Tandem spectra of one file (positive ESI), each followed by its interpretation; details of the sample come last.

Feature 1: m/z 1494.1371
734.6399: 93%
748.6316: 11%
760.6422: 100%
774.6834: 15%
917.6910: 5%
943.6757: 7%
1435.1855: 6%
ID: Best ion formula, uncertain: C80H164N2NaO16P2+. Another ion of the same compound would help confirm this. Some main peaks are unassigned, so the spectrum may be mixed. It comes off at 3256 s.

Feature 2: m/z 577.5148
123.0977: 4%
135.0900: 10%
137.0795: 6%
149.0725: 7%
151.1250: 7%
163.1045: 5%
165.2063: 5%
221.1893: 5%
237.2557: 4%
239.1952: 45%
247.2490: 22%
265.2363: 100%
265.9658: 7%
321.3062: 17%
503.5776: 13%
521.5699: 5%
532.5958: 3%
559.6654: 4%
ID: Ion formula C37H69O4+; adduct and structure open. A better scan would help confirm this. Some main peaks are unassigned, so the spectrum may be mixed. It comes off at 3228 s.

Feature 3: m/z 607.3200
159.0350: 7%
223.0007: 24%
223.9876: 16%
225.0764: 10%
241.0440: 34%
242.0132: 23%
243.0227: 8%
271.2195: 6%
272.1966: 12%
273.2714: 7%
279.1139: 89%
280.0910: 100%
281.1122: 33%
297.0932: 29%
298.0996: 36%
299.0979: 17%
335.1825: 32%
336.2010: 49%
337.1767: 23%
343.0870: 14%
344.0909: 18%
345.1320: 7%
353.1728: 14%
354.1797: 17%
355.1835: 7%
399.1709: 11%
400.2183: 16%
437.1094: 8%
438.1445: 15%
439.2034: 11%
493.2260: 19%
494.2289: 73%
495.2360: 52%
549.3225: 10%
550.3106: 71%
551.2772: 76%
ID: Best ion formula, uncertain: C33H51O6P2+. What was isolated is the M+2 isotope of that ion. It comes off at 3224 s.

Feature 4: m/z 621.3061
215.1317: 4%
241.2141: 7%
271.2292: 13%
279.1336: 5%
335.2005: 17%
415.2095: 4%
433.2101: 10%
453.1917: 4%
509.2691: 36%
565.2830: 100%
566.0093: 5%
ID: Likely formula C33H50O7P2 ([M+H]+, ion C33H51O7P2+). Likely class: Benzene and substituted derivatives. A better scan would help confirm this. It comes off at 3225 s.
Structure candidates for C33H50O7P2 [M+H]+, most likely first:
- CC(C)(C)c1ccc(OP2OCC3(CO2)COP(=O)(Oc2ccc(C(C)(C)C)cc2C(C)(C)C)OC3)c(C(C)(C)C)c1, p=0.29
- CC(C)(C)c1ccc(OP2(=O)OCC3(CO2)COP(=O)(c2ccc(C(C)(C)C)cc2C(C)(C)C)OC3)c(C(C)(C)C)c1 (in silico), p=0.03
- something else, p=0.68
Peaks:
- 241.2141 C15H29O2+
- 335.2005 C23H27O2+
- 453.1917 C23H35O5P2+ (C10H16O2 lost)
- 565.2830 C30H47O6P2+ (C3H4O lost)

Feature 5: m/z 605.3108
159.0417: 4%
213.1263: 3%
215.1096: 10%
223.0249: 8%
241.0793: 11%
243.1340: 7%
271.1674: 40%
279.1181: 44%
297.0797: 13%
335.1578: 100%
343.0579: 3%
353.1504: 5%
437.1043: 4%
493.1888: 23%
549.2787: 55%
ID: Ion formula C33H51O6P2+; adduct and structure open. A better scan would help confirm this. It comes off at 3219 s.

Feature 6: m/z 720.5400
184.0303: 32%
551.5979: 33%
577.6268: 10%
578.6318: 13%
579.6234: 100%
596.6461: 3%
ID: Best ion formula, uncertain: C39H77NO8P+. What was isolated is the M+2 isotope of that ion. It comes off at 3230 s.

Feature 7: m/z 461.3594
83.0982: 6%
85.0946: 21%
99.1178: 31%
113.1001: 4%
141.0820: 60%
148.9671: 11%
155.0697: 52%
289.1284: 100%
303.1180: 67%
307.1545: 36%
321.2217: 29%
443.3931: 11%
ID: Best ion formula, uncertain: C29H49O4+. A better scan would help confirm this. Some main peaks are unassigned, so the spectrum may be mixed. It comes off at 3237 s.

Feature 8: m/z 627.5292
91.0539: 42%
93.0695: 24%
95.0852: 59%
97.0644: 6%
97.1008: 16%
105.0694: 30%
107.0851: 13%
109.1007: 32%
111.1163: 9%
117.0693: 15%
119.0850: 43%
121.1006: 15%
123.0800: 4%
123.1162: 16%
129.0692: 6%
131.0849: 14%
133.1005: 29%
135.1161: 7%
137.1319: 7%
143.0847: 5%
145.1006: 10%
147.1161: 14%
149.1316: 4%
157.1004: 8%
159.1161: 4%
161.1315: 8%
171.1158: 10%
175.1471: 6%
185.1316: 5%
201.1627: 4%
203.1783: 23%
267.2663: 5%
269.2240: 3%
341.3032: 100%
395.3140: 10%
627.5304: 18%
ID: Best ion formula, uncertain: C41H71O4+. It comes off at 3256 s.
Peaks:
- 91.0539 C7H7+
- 93.0695 C7H9+
- 95.0852 C7H11+
- 97.0644 C6H9O+
- 97.1008 C7H13+
- 105.0694 C8H9+
- 107.0851 C8H11+
- 109.1007 C8H13+
- 111.1163 C8H15+
- 117.0693 C9H9+
- 119.0850 C9H11+
- 121.1006 C9H13+
- 123.0800 C8H11O+
- 123.1162 C9H15+
- 129.0692 C10H9+
- 131.0849 C10H11+
- 133.1005 C10H13+
- 135.1161 C10H15+
- 137.1319 C10H17+
- 143.0847 C11H11+
- 145.1006 C11H13+
- 147.1161 C11H15+
- 149.1316 C11H17+
- 157.1004 C12H13+
- 159.1161 C12H15+
- 161.1315 C12H17+
- 171.1158 C13H15+
- 175.1471 C13H19+
- 185.1316 C14H17+
- 203.1783 C15H23+
- 267.2663 C18H35O+
- 341.3032 C21H41O3+
- 395.3140 C24H43O4+
- 627.5304 precursor

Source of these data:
Source: Mus musculus
Instrument: LTQ Orbitrap Velos
Method: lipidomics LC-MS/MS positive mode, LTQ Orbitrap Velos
Material: lung
Time: 1 days
Title: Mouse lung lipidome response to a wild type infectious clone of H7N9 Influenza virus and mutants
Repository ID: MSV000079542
